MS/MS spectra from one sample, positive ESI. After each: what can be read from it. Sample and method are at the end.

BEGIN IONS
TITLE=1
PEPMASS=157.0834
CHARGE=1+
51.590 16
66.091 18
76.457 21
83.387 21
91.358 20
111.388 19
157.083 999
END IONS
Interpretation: The ion is C6H14NaO3+. This ion alone may not settle the call. Retention 804 s.

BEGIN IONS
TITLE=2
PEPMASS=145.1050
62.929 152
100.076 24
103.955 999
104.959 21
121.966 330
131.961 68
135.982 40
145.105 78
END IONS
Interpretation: Ion formula probably C7H14NO2+. The selected precursor is its M+1 isotope peak. Retention 787 s.

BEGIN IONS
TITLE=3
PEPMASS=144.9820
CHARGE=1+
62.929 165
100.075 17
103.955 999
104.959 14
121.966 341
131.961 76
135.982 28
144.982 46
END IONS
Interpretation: Likely inorganic or metal-containing ion. Estimated probability 0.80. Retention 773 s.

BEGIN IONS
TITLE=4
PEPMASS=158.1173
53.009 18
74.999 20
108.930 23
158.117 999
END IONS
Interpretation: The ion is C8H16NO2+. Retention 801 s.

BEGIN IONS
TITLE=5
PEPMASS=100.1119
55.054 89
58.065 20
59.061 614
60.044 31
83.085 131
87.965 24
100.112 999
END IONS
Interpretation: The ion is C6H14N+. Retention 793 s.

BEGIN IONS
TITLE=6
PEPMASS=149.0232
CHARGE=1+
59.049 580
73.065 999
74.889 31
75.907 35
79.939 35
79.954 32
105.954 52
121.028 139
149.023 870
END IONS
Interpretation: Ion formula probably C8H5O3+. This scan alone may not settle the call. Some main peaks are unassigned, so the spectrum may be mixed. Retention 773 s.

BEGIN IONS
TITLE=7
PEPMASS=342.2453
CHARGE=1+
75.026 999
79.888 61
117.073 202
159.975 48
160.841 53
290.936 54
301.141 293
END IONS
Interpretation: Candidate ion formulas, none certain: C19H36NO2S+ (score 0.30, explains 50%). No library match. Retention 803 s.

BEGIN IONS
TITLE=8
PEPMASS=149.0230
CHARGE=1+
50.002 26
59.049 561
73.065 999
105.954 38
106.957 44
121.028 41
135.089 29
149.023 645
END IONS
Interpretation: The ion is C8H5O3+. This scan alone may not settle the call. Some main peaks are unassigned, so the spectrum may be mixed. Retention 794 s.

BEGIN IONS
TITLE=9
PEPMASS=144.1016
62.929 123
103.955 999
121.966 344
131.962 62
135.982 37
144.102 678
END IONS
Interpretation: Ion formula probably C7H14NO2+. Some main peaks are unassigned, so the spectrum may be mixed. Retention 784 s.

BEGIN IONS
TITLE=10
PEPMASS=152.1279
56.974 30
58.893 30
59.058 34
73.065 999 C4H9O+ loss of C2H9NO2
78.999 200
88.004 55
89.060 630 C4H9O2+ loss of C2H9NO
97.883 34
100.014 44
103.943 35
115.964 171
117.091 176 C6H13O2+ loss of H2O + NH3
135.101 494 C6H15O3+ loss of NH3
END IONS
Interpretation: Tentatively 2-(2-Ethoxyethoxy)ethanol, CCOCCOCCO (C6H14O3, [M+NH4]+). Likely class: Organooxygen compounds. Estimated probability 0.64. Retention 782 s.
Candidates for C6H14O3 [M+NH4]+, with the chance of each: 2-(2-Ethoxyethoxy)ethanol, CCOCCOCCO (64%); something else (36%)

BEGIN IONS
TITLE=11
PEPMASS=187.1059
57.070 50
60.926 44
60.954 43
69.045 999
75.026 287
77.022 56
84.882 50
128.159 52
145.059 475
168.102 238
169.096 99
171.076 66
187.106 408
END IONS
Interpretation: Neutral losses: C3H6 to 145.059. Small ions: 171.076 C7H11N2O3+, 69.045 C3H5N2+, 57.070 C4H9+. No confident formula. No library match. Retention 779 s.

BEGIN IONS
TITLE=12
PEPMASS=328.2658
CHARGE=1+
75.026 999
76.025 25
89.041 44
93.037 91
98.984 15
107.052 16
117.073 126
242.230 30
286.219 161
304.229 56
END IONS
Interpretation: Neutral losses: C3H6 to 286.219. Candidate ion formulas, none certain: C19H38NOS+ (score 0.31, explains 78%). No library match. Retention 800 s.

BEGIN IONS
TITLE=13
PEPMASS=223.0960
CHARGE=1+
73.065 40
97.969 80
113.964 188
131.036 50
137.964 73
141.958 222
149.023 999 C8H5O3+ loss of C4H10O
150.026 41
182.962 90
END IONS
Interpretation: Tentatively Diethyl phthalate, CCOC(=O)c1ccccc1C(=O)OCC (C12H14O4, [M+H]+). Likely class: Benzene and substituted derivatives. Estimated probability 0.63. Retention 800 s.
Candidates for C12H14O4 [M+H]+, with the chance of each: Diethyl phthalate, CCOC(=O)c1ccccc1C(=O)OCC (63%); something else (37%)

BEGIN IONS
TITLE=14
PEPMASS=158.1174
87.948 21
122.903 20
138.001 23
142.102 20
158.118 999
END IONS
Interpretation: The ion is C8H16NO2+. Retention 779 s.

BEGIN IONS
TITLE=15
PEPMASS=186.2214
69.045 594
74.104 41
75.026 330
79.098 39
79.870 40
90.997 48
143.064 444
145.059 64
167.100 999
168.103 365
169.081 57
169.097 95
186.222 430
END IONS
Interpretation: Ion formula probably C12H28N+. This scan alone may not settle the call. Some main peaks are unassigned, so the spectrum may be mixed. Retention 790 s.

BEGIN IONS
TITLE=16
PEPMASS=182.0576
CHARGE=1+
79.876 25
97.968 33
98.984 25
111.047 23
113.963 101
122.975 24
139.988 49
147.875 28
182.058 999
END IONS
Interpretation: Likely inorganic or metal-containing ion. This scan alone may not settle the call. Estimated probability 0.78. Retention 799 s.

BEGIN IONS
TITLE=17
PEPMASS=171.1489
72.044 310 C3H6NO+ loss of C6H13N
89.071 384 C3H9N2O+ loss of C6H10
101.058 40
171.149 999 precursor
END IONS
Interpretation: Tentatively 3-Cyclohexyl-1,1-dimethylurea, CN(C)C(=O)NC1CCCCC1 or a related isomer (C9H18N2O, [M+H]+). Estimated probability 0.57. Retention 790 s.
Candidates for C9H18N2O [M+H]+, with the chance of each: 3-Cyclohexyl-1,1-dimethylurea, CN(C)C(=O)NC1CCCCC1 (33%); something else (67%)

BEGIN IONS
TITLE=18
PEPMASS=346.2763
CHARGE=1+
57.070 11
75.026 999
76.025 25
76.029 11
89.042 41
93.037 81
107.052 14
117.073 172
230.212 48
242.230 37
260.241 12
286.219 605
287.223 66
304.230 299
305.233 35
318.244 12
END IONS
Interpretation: Neutral losses: C3H6 to 304.230. Candidate ion formulas, none certain: C19H40NO2S+ (score 0.62, explains 81%). If right, neutral C19H39NO2S, [M+H]+. Under C19H40NO2S+: peaks explained: 304.230 C16H34NO2S+, 286.219 C16H32NOS+, 230.212 C13H28NO2+, 117.073 C6H13S+, 93.037 C3H9OS+, 89.042 C4H9S+, 75.026 C3H7S+. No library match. Retention 787 s.

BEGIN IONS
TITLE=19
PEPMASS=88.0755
56.050 34 C3H6N+ loss of CH4O
70.065 229 C4H8N+ loss of H2O
88.076 999 precursor
END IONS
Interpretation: Ion C4H10NO+, likely [M+H]+ of C4H9NO; structure open. This scan alone may not settle the call. Estimated probability 0.91. Retention 800 s.
Candidates for C4H9NO [M+H]+, with the chance of each: 2-(1-Aziridinyl)ethanol, OCCN1CC1 (31%); 1-(methylamino)prop-2-en-1-ol, C=CC(O)NC (7%); 2-ethylaziridin-2-ol, CCC1(O)CN1 (7%); something else (55%)

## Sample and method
Organisms in the study include: Aspergillaceae sp., Meruliaceae sp.
Acquired on: Q Exactive Plus
Material: unwetted wood shavings
Extract: 50/50 methanol/water
Data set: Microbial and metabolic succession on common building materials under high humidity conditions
Tags: metabolomics, built environment, wood
